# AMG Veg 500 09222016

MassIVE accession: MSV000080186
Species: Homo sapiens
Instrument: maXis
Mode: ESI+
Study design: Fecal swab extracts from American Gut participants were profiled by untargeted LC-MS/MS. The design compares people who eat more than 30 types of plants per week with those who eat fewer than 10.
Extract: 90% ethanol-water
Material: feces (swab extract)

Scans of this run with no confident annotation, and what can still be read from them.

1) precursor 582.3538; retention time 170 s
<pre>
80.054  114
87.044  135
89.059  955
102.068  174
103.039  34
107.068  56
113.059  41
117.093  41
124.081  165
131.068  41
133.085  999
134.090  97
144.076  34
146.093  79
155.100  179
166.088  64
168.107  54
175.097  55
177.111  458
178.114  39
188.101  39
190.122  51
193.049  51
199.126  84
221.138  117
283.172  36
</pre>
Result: By mass alone: 89.059 C4H9O2+, 87.044 C4H7O2+.

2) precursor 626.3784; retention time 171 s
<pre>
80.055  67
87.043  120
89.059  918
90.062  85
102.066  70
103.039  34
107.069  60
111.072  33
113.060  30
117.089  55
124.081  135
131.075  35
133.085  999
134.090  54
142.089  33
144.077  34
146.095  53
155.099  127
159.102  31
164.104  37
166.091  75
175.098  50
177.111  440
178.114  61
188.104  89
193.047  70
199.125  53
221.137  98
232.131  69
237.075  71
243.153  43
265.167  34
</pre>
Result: By mass alone: 107.069 C4H11O3+, 89.059 C4H9O2+, 87.043 C4H7O2+.

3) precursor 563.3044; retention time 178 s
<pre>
80.053  15
87.044  29 C4H7O2+
89.059  167 C4H9O2+
90.062  21
102.067  33
105.007  7
111.076  20
113.061  10
117.091  13 C6H13O2+
124.080  38
130.079  9
133.085  103 C6H13O3+
144.078  7
146.092  25
155.099  18
168.109  26
177.113  64
178.110  8
215.122  16
216.131  14
217.136  10
221.141  10
243.152  9
283.171  14
309.188  7 C14H29O7+
375.207  9
382.192  7
443.205  8
503.408  8
525.316  11
547.335  10
559.810  7
560.318  10
561.246  7
561.320  40
563.304  999 C25H48NaO12+ (precursor)
</pre>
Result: C25H48NaO12+; most likely C25H48O12 as [M+Na]+. No structure assigned. This ion alone may not settle the call. (p = 0.89)

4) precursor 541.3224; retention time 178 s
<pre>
80.054  104
87.043  79 C4H7O2+
89.059  483 C4H9O2+
97.100  95 C7H13+
102.068  97
124.080  56
125.095  46
133.086  300 C6H13O3+
134.090  32
144.079  98
146.092  68
155.095  44
164.107  41
166.091  86
169.125  48
175.098  67
177.112  241 C8H17O4+
188.101  91
197.117  65 C11H17O3+
215.128  999 C11H19O4+
216.129  83
241.142  73 C13H21O4+
259.156  140
285.164  43 C22H21+
303.180  228 C15H27O6+
304.185  44
347.205  108 C17H31O7+
391.192  33
391.227  73
435.260  40
479.282  31
523.309  130 C25H47O11+
539.257  43
</pre>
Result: Ion formula probably C25H49O12+. (p = 0.71).
Possible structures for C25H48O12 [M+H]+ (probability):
17% O=C(O)CCCCCCCC(=O)OCCOCCOCCOCCOCCOCCOCCOCCO (in silico)
83% other

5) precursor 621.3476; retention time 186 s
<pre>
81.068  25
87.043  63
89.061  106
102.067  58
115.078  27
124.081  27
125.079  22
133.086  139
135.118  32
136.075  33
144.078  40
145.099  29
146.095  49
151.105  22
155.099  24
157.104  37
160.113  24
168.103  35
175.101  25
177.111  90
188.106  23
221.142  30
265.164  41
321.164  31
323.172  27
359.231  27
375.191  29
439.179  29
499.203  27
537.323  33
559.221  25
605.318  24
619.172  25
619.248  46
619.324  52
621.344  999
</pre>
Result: Ion formula probably C30H53O13+.

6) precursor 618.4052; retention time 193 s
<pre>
87.044  41 C4H7O2+
89.059  162 C4H9O2+ (*CCOCCO)
133.086  63 C6H13O3+ (*CCOCCOCCO)
143.106  999 C8H15O2+ (*CCOC(=O)CCCCC)
144.109  69
177.113  55
275.185  32
601.381  70
602.387  31
618.409  146 C28H60NO13+ (precursor)
</pre>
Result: [M+NH4]+ of C28H56O13, probably CCCCCC(=O)OCCOCCOCCOCCOCCOCCOCCOCCOCCOCCOCCO. (p = 0.71).
Possible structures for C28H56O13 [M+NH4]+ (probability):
71% CCCCCC(=O)OCCOCCOCCOCCOCCOCCOCCOCCOCCOCCOCCO
3% CCC(C)(C)C(=O)OCCOCCOCCOCCOCCOCCOCCOCCOCCOCCOCCO
26% other

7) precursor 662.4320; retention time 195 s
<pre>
87.042  66
89.060  180 C4H9O2+ (*CCOCCO)
99.085  31
133.086  184 C6H13O3+ (*CCOCCOCCO)
143.106  999 C8H15O2+ (*CCOC(=O)CCCCC)
144.112  42
177.112  88 C8H17O4+ (*CCOCCOCCOCCO)
275.180  32
319.213  38
645.405  114 C30H61O14+
646.398  32
660.366  54
662.433  280 C30H64NO14+ (precursor)
</pre>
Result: [M+NH4]+ of C30H60O14, probably CCCCCC(=O)OCCOCCOCCOCCOCCOCCOCCOCCOCCOCCOCCOCCO. (p = 0.71).
Possible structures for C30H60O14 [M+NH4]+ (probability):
71% CCCCCC(=O)OCCOCCOCCOCCOCCOCCOCCOCCOCCOCCOCCOCCO
29% other

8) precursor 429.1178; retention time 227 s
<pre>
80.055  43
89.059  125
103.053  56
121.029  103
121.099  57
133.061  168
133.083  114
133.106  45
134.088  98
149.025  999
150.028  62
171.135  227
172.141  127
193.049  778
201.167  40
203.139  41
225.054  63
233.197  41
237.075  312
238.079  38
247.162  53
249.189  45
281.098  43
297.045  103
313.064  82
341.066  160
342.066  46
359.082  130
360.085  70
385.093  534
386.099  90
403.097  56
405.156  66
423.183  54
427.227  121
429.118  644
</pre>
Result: Ion formula probably C22H21O9+. A better scan would help confirm this.

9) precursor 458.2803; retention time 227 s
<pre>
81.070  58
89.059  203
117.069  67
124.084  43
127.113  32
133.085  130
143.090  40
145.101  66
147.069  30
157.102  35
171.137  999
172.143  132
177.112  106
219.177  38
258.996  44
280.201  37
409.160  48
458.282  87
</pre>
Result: By mass alone: 145.101 C11H13+, 117.069 C9H9+, 89.059 C4H9O2+, 81.070 C6H9+.

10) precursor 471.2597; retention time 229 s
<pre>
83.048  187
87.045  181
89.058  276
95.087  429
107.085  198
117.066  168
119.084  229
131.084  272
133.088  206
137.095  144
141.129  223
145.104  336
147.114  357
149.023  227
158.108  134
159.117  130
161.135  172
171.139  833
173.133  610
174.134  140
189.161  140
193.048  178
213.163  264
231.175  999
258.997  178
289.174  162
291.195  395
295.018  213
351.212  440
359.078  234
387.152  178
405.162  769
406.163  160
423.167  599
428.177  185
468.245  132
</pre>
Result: Losses from the precursor: C6H12O6 to 291.195. By mass alone: 107.085 C8H11+, 87.045 C4H7O2+.

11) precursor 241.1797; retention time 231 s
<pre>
80.057  134
81.069  876 C6H9+
85.064  455 C5H9O+
93.070  158 C7H9+
95.085  465 C7H11+
96.089  158
97.099  193
99.080  262 C6H11O+
107.083  173
121.099  114
123.114  435
124.119  124
130.072  168
135.113  292
137.126  84
149.133  173 C11H17+
156.134  119
163.147  999 C12H19+
181.159  455 C12H21O+
182.161  326
199.022  104
</pre>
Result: C14H25O3+; most likely C14H24O3 as [M+H]+. No structure assigned. (p = 0.85)

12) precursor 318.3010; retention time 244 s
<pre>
79.053  13 C6H7+
81.069  20 C6H9+
82.072  20
88.075  92 C4H10NO+
89.060  35
95.050  23
95.083  18
99.078  26
102.090  89 C5H12NO+
103.932  16
104.100  19
113.058  23
119.082  19
125.963  16
133.105  14
137.094  16
143.980  16
145.102  19
150.115  23
163.146  43
171.136  23
193.125  19
210.224  17
217.155  33
218.210  22 C12H28NO2+
227.021  27
229.108  31
241.182  17
256.264  294 C16H34NO+
257.268  79
258.261  19
298.309  17
303.265  14
314.730  17
316.283  27
318.300  999 C18H40NO3+ (precursor)
</pre>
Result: Ion formula probably C18H40NO3+. (p = 0.73)

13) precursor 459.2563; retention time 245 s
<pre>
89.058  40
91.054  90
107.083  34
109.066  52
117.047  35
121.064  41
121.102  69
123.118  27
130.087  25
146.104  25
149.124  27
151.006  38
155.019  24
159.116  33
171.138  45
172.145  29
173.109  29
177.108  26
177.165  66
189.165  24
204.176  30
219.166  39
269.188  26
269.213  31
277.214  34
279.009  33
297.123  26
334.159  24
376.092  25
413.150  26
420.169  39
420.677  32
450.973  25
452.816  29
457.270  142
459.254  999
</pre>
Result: By mass alone: 171.138 C10H19O2+, 159.116 C12H15+, 121.102 C9H13+, 91.054 C7H7+.

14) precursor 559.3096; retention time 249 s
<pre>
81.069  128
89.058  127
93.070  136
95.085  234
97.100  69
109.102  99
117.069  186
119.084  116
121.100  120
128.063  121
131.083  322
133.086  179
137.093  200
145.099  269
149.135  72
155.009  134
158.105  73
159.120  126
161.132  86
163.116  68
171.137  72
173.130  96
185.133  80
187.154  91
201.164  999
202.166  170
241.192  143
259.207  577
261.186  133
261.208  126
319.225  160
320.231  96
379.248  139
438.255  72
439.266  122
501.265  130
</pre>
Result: By mass alone: 161.132 C12H17+, 133.086 C6H13O3+, 121.100 C9H13+, 119.084 C9H11+, 117.069 C9H9+, 97.100 C7H13+, 95.085 C7H11+, 93.070 C7H9+, 81.069 C6H9+.

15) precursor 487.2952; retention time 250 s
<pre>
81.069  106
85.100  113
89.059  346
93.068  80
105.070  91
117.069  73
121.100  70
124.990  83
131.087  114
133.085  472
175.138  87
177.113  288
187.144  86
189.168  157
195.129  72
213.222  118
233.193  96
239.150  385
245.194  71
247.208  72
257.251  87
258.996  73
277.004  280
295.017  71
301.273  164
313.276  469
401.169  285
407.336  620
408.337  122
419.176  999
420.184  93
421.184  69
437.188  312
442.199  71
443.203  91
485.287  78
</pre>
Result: Losses from the precursor: SO3 to 407.336. By mass alone: 121.100 C9H13+, 117.069 C9H9+, 105.070 C8H9+, 89.059 C4H9O2+, 85.100 C6H13+, 81.069 C6H9+.

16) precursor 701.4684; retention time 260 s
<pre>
89.059  79 C4H9O2+
133.085  102 C6H13O3+
177.112  48 C8H17O4+
199.169  999 C12H23O2+
200.173  103
</pre>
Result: [M+H]+ of C34H68O14; a weak lead is CCCCCCCCCC(=O)OCCOCCOCCOCCOCCOCCOCCOCCOCCOCCOCCOCCO or something close to it. (p = 0.52).
Possible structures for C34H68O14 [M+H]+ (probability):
44% CCCCCCCCCC(=O)OCCOCCOCCOCCOCCOCCOCCOCCOCCOCCOCCOCCO
56% other
